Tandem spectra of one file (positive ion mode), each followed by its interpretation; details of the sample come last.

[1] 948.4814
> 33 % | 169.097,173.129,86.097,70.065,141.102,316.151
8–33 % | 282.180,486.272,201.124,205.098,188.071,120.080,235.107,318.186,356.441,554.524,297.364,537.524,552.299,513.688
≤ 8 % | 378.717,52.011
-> Ion C47H66N9O12+, likely [M+H]+ of C47H65N9O12; structure open. Confidence 0.86. RT 253 s.
Fragment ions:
282.180: C14H24N3O3+
235.107: C12H15N2O3+
205.098: C11H13N2O2+
201.124: C9H17N2O3+
188.071: C11H10NO2+
173.129: C8H17N2O2+
169.097: C8H13N2O2+
141.102: C7H13N2O+
120.080: C8H10N+
86.097: C5H12N+
70.065: C4H8N+

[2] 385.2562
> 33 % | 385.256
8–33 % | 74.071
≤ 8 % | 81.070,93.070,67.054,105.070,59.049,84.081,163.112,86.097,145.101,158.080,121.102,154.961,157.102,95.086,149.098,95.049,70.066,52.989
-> Small ions: 157.102 C12H13+, 145.101 C11H13+, 121.102 C9H13+, 105.070 C8H9+, 95.086 C7H11+, 95.049 C6H7O+, 93.070 C7H9+, 86.097 C5H12N+, 84.081 C5H10N+, 81.070 C6H9+, 74.071 C2H8N3+, 70.066 C4H8N+, 67.054 C5H7+, 59.049 C3H7O+. RT 257 s.

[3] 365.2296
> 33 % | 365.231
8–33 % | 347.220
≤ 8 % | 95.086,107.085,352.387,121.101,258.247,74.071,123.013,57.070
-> Best ion formula, uncertain: C21H33O5+. A better scan would help confirm this. Confidence 0.84. RT 263 s.
Fragment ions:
365.231: C21H33O5+ precursor
347.220: C21H31O4+ (H2O lost)
121.101: C9H13+
107.085: C8H11+
95.086: C7H11+
57.070: C4H9+
Structure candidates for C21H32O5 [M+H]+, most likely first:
Tetrahydrocortisone, CC12CCC(O)CC1CCC1C2C(=O)CC2(C)C1CCC2(O)C(=O)CO (0.23)
3a,11b,21-Trihydroxy-20-oxo-5b-pregnan-18-al, CC12CCC(O)CC1CCC1C2C(O)CC2(C=O)C(C(=O)CO)CCC12 (0.14)
Tetrahydroaldosterone, CC12CCC(O)CC1CCC1C2C2CC3(C(O)O2)C(C(=O)CO)CCC13 (0.14)
CC12CC(=O)C3C(CCC4CC(O)CCC43C)C1CCC2C(O)C(=O)O (0.03)
CC(=O)C1(O)C(O)CC2C3CCC4CC(O)CCC4(C)C3C(=O)CC21C (0.03)
not listed (0.43)

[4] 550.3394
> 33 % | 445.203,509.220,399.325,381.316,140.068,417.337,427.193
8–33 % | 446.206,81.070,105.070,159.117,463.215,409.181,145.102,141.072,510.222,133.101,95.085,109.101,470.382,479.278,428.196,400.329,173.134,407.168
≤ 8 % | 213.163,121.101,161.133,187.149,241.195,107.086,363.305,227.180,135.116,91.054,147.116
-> The ion is C27H52NO8S+. Much of the strong signal is not assigned to this ion. RT 284 s.

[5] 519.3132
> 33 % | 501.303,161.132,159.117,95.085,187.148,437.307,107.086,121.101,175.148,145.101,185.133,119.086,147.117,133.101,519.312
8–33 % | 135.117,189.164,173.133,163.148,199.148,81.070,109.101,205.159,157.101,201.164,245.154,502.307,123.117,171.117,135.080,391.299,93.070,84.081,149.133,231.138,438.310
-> Losses from the precursor: H2O to 501.303. Small ions: 173.133 C13H17+, 171.117 C13H15+, 163.148 C12H19+, 161.132 C12H17+, 159.117 C12H15+, 157.101 C12H13+, 149.133 C11H17+, 147.117 C11H15+, 145.101 C11H13+, 135.117 C10H15+, 133.101 C10H13+, 123.117 C9H15+, 121.101 C9H13+, 119.086 C9H11+, 109.101 C8H13+, 107.086 C8H11+, 95.085 C7H11+, 93.070 C7H9+, 84.081 C5H10N+, 81.070 C6H9+. RT 288 s.

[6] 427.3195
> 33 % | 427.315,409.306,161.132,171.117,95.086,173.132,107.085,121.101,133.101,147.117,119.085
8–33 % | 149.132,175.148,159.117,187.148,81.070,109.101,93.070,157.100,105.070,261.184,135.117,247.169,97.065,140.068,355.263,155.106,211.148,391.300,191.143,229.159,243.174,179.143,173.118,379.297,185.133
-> Losses from the precursor: 2 H2O to 391.300. Small ions: 173.132 C13H17+, 173.118 C9H17O3+, 171.117 C13H15+, 161.132 C12H17+, 159.117 C12H15+, 157.100 C12H13+, 149.132 C11H17+, 147.117 C11H15+, 135.117 C10H15+, 133.101 C10H13+, 121.101 C9H13+, 119.085 C9H11+, 109.101 C8H13+, 107.085 C8H11+, 105.070 C8H9+, 95.086 C7H11+, 93.070 C7H9+, 81.070 C6H9+. RT 293 s.

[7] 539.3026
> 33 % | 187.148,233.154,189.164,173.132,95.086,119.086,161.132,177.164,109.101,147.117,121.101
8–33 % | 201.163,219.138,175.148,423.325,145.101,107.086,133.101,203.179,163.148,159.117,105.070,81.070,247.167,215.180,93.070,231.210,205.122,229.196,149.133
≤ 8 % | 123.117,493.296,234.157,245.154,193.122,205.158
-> Small ions: 173.132 C13H17+, 163.148 C12H19+, 161.132 C12H17+, 159.117 C12H15+, 149.133 C11H17+, 147.117 C11H15+, 145.101 C11H13+, 133.101 C10H13+, 123.117 C9H15+, 121.101 C9H13+, 119.086 C9H11+, 109.101 C8H13+, 107.086 C8H11+, 105.070 C8H9+, 95.086 C7H11+, 93.070 C7H9+, 81.070 C6H9+. Formula candidates: C29H47O7S+, score 0.37; C25H47O12+, score 0.16; C32H43O7+, score 0.16. RT 295 s.

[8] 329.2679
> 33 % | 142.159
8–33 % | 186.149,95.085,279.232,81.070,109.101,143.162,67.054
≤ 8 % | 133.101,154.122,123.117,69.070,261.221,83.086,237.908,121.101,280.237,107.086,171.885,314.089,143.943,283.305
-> Best ion formula, uncertain: C19H37O4+. Much of the strong signal is not assigned to this ion. RT 306 s.

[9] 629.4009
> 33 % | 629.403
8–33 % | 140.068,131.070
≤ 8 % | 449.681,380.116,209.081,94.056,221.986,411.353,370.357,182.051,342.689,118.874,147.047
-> The ion is C35H58NaO8+. Another ion of the same compound would help confirm this. RT 318 s.

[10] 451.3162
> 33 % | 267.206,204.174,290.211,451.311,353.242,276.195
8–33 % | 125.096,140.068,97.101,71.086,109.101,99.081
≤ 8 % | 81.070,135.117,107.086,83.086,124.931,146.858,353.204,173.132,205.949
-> Formula candidates: C25H43N2O5+, score 0.67. If C25H43N2O5+: fragments: 353.242 C19H33N2O4+, 290.211 C18H28NO2+, 276.195 C17H26NO2+, 267.206 C15H27N2O2+, 204.174 C14H22N+, 173.132 C13H17+, 135.117 C10H15+, 125.096 C8H13O+, 109.101 C8H13+, 107.086 C8H11+, 99.081 C6H11O+, 97.101 C7H13+, 83.086 C6H11+, 81.070 C6H9+, 71.086 C5H11+. RT 328 s.

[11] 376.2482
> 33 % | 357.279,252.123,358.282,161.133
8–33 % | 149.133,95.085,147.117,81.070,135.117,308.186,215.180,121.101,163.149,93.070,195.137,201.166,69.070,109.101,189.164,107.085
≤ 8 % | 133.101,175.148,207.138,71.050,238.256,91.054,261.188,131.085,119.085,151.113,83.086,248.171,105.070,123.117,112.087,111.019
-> The ion is C22H34NO4+. A better scan would help confirm this. Confidence 0.95. RT 340 s.
Fragment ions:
308.186: C17H26NO4+ (C5H8 lost)
252.123: C13H18NO4+
215.180: C16H23+
207.138: C13H19O2+
195.137: C12H19O2+
189.164: C14H21+
175.148: C13H19+
163.149: C12H19+
161.133: C12H17+
151.113: C10H15O+
149.133: C11H17+
147.117: C11H15+
135.117: C10H15+
133.101: C10H13+
131.085: C10H11+
123.117: C9H15+
121.101: C9H13+
119.085: C9H11+
109.101: C8H13+
107.085: C8H11+
105.070: C8H9+
95.085: C7H11+
93.070: C7H9+
91.054: C7H7+
83.086: C6H11+
81.070: C6H9+
71.050: C4H7O+
69.070: C5H9+

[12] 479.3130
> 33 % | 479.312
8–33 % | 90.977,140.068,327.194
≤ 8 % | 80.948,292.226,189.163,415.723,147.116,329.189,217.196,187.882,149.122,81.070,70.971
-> Small ions: 147.116 C11H15+, 81.070 C6H9+. RT 437 s.

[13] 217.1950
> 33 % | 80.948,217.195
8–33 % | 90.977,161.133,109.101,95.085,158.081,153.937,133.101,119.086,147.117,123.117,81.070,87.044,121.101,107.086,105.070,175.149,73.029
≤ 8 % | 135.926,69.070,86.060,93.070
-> The ion is C16H25+. RT 485 s.

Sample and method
Source: Mus musculus
MS platform: Q Exactive
Preparation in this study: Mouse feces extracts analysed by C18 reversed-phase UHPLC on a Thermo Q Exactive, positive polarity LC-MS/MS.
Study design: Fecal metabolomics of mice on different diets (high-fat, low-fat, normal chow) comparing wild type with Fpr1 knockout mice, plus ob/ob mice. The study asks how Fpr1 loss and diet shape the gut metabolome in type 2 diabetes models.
Medium: normal chow diet
Genotype: ob/ob leptin-deficient
Material: feces
Study: SEED - Fpr1
